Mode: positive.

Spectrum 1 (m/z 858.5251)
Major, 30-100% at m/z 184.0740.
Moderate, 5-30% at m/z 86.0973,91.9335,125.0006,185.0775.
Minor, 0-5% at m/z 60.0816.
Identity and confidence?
Best ion formula, uncertain: C46H78NNaO10P+. Another ion of the same compound would help confirm this. (p = 0.80). Retention 11.7 min.
Peak assignments: 60.0816 C3H10N+; 86.0973 C5H12N+

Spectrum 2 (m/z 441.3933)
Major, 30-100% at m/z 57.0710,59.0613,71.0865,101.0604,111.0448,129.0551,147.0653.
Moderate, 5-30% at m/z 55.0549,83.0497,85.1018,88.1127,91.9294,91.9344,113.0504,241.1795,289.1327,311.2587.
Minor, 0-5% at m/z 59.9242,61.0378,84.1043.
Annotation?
Ion C27H53O4+, likely [M+H]+ of C27H52O4; structure open. Class: Fatty Acyls. (p = 0.90). Retention 11.7 min.
Candidates for C27H52O4 [M+H]+, with the chance of each: CCCCCCCCCCCCCOC(=O)CCCCC(=O)OCCCCCCCC (in silico) (0.14); not listed (0.86)
Peak assignments: 55.0549 C4H7+; 57.0710 C4H9+; 71.0865 C5H11+; 83.0497 C5H7O+; 85.1018 C6H13+; 101.0604 C5H9O2+; 111.0448 C6H7O2+; 129.0551 C6H9O3+; 147.0653 C6H11O4+; 241.1795 C14H25O3+; 311.2587 C19H35O3+

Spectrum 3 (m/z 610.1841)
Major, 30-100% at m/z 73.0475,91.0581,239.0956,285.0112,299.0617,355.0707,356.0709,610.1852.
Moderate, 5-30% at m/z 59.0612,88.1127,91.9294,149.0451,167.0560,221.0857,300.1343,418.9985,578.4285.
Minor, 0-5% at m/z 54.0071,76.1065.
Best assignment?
Reads as siloxane background ion. (p = 0.95). Retention 11.5 min.

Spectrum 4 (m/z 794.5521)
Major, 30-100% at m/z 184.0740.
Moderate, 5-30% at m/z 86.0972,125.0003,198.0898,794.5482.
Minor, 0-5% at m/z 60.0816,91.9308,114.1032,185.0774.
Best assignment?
Best ion formula, uncertain: C45H79NO8P+. Retention 11.2 min.

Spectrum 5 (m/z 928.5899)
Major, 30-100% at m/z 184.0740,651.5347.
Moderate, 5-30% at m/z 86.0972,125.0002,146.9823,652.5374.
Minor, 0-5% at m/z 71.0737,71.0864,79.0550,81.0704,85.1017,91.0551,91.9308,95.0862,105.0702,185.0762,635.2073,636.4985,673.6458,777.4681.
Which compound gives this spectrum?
Best ion formula, uncertain: C49H87NO13P+. A better scan would help confirm this. (p = 0.79). Retention 11.7 min.
Peak assignments: 81.0704 C6H9+; 125.0002 C2H6O4P+

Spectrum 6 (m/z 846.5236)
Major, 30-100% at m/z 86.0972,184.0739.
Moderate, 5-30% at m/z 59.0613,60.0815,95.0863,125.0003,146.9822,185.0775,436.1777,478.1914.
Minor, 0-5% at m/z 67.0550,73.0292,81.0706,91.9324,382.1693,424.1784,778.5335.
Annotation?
Fragments with one fitting formula: 95.0863 C7H11+, 86.0972 C5H12N+, 60.0815 C3H10N+, 59.0613 C2H7N2+. No confident formula. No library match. Retention 11.3 min.

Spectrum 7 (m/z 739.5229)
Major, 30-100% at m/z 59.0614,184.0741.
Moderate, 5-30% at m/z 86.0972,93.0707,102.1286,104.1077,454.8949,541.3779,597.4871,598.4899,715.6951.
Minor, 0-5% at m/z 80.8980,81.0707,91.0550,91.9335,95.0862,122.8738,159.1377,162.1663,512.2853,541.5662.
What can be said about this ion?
Fragments with one fitting formula: 104.1077 C5H14NO+, 102.1286 C6H16N+, 93.0707 C7H9+, 86.0972 C5H12N+, 59.0614 C2H7N2+. No confident formula. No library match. Retention 11.8 min.

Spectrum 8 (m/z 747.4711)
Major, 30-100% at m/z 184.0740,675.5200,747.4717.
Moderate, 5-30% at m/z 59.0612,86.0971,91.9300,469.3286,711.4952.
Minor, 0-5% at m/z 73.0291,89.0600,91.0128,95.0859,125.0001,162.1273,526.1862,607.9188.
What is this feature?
Fragments with one fitting formula: 86.0971 C5H12N+, 59.0612 C2H7N2+. No confident formula. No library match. Retention 11.5 min.

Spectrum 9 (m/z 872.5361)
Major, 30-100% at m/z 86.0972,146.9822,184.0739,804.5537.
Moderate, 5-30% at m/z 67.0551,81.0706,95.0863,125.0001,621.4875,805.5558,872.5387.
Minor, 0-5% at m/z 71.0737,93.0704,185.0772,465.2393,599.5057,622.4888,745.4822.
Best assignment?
Fragments with one fitting formula: 95.0863 C7H11+, 86.0972 C5H12N+, 81.0706 C6H9+, 67.0551 C5H7+. No confident formula. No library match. Retention 11.6 min.

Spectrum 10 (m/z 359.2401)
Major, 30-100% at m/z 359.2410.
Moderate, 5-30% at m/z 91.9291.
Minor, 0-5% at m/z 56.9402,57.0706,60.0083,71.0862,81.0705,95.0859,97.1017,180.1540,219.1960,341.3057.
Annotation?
The ion is C17H36NaO6+. Another ion of the same compound would help confirm this. Retention 11.7 min.

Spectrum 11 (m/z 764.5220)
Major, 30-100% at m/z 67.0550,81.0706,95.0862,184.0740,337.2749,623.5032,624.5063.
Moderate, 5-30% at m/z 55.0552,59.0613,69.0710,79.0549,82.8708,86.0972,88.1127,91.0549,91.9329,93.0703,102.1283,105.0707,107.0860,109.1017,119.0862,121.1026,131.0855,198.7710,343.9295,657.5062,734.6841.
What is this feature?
The ion is C43H75NO8P+. Class: Glycerophospholipids. (p = 0.99). Retention 11.7 min.
Peak assignments: 55.0552 C4H7+; 67.0550 C5H7+; 69.0710 C5H9+; 79.0549 C6H7+; 81.0706 C6H9+; 86.0972 C5H12N+; 88.1127 C5H14N+; 91.0549 C7H7+; 93.0703 C7H9+; 95.0862 C7H11+; 102.1283 C6H16N+; 105.0707 C8H9+; 107.0860 C8H11+; 109.1017 C8H13+; 119.0862 C9H11+; 121.1026 C9H13+; 131.0855 C10H11+; 337.2749 C21H37O3+; 657.5062 C41H70O4P+

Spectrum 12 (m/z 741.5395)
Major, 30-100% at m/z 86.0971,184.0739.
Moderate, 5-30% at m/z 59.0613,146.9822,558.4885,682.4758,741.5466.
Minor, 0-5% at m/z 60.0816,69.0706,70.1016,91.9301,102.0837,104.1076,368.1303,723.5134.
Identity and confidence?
Fragments with one fitting formula: 86.0971 C5H12N+, 59.0613 C2H7N2+. No confident formula. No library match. Retention 11.7 min.

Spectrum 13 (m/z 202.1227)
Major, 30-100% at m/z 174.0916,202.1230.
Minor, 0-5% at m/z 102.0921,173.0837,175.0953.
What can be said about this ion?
[M+H]+ of C13H15NO; best candidate, uncertain: 6-ethoxy-2,4-dimethylquinoline, CCOc1ccc2nc(C)cc(C)c2c1. (p = 0.67). Retention 11.4 min.
Candidates for C13H15NO [M+H]+, with the chance of each: 6-ethoxy-2,4-dimethylquinoline, CCOc1ccc2nc(C)cc(C)c2c1 (0.67); not listed (0.33)
Peak assignments: 174.0916 C11H12NO+ (C2H4 lost); 202.1230 C13H16NO+ precursor

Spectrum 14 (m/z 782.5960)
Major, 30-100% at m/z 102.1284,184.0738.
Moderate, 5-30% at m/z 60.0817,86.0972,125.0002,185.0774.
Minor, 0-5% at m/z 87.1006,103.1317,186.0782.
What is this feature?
Fragments with one fitting formula: 102.1284 C6H16N+, 86.0972 C5H12N+, 60.0817 C3H10N+. No confident formula. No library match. Retention 11.3 min.

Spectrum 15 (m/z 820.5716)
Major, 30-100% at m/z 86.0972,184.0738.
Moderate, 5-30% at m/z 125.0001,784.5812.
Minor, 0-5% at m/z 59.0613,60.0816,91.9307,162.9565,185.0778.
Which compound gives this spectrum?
Best ion formula, uncertain: C43H83NO11P+. Class: Glycerophospholipids. (p = 0.63). Retention 11.4 min.
Peak assignments: 86.0972 C5H12N+; 125.0001 C2H6O4P+

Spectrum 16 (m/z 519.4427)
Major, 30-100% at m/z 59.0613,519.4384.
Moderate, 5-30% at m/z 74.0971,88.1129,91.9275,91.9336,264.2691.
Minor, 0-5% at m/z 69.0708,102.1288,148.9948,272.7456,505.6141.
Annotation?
Best ion formula, uncertain: C31H60NaO4+. Another ion of the same compound would help confirm this. Some main peaks are unassigned, so the spectrum may be mixed. Retention 11.7 min.

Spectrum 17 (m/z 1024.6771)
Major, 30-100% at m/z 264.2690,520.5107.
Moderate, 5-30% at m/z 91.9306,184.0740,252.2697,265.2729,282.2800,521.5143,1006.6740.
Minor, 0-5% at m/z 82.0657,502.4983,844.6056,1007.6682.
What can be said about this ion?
Ion C52H98NO18+, likely [M+H]+ of C52H97NO18; structure open. Class: Sphingolipids. (p = 0.99). Retention 11.7 min.
Candidates for C52H97NO18 [M+H]+, with the chance of each: CCCCCCCCCCCCCC=CC(O)C(COC1OC(CO)C(OC2OC(CO)C(OC3OC(CO)C(O)C(O)C3O)C(O)C2O)C(O)C1O)NC(=O)CCCCCCCCCCCCCCC (0.30); iGb3Cer d18:1/16:0, CCCCCCCCCCCCCC=CC(O)C(COC1OC(CO)C(OC2OC(CO)C(O)C(OC3OC(CO)C(O)C(O)C3O)C2O)C(O)C1O)NC(=O)CCCCCCCCCCCCCCC (0.16); CCCCCCCCCCCCCC=CC(O)C(COC1OC(COC2OC(COC3OC(CO)C(O)C(O)C3O)C(O)C(O)C2O)C(O)C(O)C1O)NC(=O)CCCCCCCCCCCCCCC (0.07); not listed (0.47)
Peak assignments: 252.2697 C17H34N+; 264.2690 C18H34N+; 282.2800 C18H36NO+; 502.4983 C34H64NO+; 1006.6740 C52H96NO17+ (H2O lost)

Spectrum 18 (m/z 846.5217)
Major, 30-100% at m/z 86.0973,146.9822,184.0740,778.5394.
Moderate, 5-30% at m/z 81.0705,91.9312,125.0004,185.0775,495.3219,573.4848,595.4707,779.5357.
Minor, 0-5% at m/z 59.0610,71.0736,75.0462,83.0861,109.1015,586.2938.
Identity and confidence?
Fragments with one fitting formula: 86.0973 C5H12N+, 81.0705 C6H9+. No confident formula. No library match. Retention 11.6 min.

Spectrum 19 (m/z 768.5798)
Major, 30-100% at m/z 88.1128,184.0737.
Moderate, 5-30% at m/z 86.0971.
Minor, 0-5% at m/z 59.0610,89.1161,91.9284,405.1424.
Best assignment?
Fragments with one fitting formula: 88.1128 C5H14N+, 86.0971 C5H12N+. No confident formula. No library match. Retention 11.4 min.

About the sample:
Organism: Homo sapiens
Instrument: Q-Exactive
Preparation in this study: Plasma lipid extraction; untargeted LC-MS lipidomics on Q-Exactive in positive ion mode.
Method: positive mode LC-MS, Q-Exactive
Material: plasma
Clinical group: normal control
Dataset: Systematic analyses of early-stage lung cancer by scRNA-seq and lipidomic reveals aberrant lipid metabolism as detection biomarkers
